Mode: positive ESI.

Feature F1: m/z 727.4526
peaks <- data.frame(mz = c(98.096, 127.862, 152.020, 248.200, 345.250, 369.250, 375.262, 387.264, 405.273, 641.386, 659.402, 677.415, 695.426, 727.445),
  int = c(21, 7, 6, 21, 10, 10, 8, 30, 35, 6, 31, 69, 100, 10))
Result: Mass differences fit CH4O to 695.426. Small ions: 98.096 C6H12N+. tR 874 s.

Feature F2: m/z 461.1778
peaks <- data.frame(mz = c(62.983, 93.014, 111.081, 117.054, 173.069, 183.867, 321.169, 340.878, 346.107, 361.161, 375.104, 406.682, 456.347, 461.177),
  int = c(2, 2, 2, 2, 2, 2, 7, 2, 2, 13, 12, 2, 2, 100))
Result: Best ion formula, uncertain: C22H30NaO9+. tR 898 s.

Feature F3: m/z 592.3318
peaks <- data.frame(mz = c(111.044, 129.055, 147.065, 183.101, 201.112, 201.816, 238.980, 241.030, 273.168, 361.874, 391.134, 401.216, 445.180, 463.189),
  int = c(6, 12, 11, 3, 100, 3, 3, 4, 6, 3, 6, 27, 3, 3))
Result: Ion C28H50NO12+, likely [M+NH4]+ of C28H46O12; structure open. tR 903 s.

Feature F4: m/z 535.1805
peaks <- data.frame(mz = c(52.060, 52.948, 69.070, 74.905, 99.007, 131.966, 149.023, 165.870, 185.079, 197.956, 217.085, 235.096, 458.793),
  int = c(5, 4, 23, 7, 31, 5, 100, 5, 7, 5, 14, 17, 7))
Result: Best ion formula, uncertain: C26H31O12+. This ion alone may not settle the call. tR 1026 s.

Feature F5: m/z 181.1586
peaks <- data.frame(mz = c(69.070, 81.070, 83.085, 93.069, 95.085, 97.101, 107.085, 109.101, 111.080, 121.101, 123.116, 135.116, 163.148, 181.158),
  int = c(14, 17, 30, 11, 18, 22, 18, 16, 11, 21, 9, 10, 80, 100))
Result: Mass differences fit H2O to 163.148, C2H6O to 135.116. Likely 5-Dodecanolide, CCCCCCCC1CCCC(=O)O1 or a close isomer (C12H22O2, [M+H-H2O]+). tR 1045 s.

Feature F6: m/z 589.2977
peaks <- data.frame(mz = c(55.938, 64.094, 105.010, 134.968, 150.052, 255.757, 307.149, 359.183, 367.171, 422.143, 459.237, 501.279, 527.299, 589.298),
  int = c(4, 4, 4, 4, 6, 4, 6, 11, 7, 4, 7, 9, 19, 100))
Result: Best ion formula, uncertain: C30H46NaO10+. tR 1053 s.

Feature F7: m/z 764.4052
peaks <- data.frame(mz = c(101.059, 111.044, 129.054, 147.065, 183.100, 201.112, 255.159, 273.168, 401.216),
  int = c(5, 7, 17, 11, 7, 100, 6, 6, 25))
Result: Ion C36H62NO16+, likely [M+NH4]+ of C36H58O16; structure open. tR 1069 s.
Candidates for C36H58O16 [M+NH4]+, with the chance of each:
  O=C(O)CCCCC(=O)OCCCCOC(=O)CCCCC(=O)OCCCCOC(=O)CCCCC(=O)OCCCCOC(=O)CCCCC(=O)O (in silico): 0.16
  other: 0.84

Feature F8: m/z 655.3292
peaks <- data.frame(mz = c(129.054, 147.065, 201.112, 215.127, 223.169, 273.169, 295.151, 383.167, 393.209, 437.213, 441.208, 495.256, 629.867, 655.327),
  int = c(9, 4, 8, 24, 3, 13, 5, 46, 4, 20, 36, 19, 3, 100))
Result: Ion C31H52NaO13+, likely [M+Na]+ of C31H52O13; structure open. tR 1094 s.

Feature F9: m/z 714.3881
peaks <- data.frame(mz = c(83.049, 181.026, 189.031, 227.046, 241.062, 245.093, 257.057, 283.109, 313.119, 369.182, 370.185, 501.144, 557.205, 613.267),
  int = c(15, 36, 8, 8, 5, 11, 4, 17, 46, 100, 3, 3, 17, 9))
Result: Small ions: 83.049 C5H7O+. Formula candidates: C36H62NO9P2+, score 0.29. tR 1248 s.

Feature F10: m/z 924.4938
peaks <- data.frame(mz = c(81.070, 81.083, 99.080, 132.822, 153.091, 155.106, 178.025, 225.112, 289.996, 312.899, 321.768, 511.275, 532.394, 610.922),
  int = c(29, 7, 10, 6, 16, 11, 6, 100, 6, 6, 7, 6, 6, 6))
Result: Best ion formula, uncertain: C47H74NO17+. tR 1268 s.

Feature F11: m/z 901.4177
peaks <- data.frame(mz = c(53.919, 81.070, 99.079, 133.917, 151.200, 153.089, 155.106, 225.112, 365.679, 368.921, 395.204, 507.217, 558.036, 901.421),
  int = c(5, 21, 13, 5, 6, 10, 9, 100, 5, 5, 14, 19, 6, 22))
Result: Small ions: 155.106 C9H15O2+, 81.070 C6H9+. tR 1268 s.

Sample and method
Source given for the study: environmental samples
Mass spectrometer: Q Exactive
Preparation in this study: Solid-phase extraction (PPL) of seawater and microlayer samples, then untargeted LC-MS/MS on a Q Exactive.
Sample: setting: seaspray mesocosm; extract: solid-phase extraction (PPL); material: sea surface microlayer
Project: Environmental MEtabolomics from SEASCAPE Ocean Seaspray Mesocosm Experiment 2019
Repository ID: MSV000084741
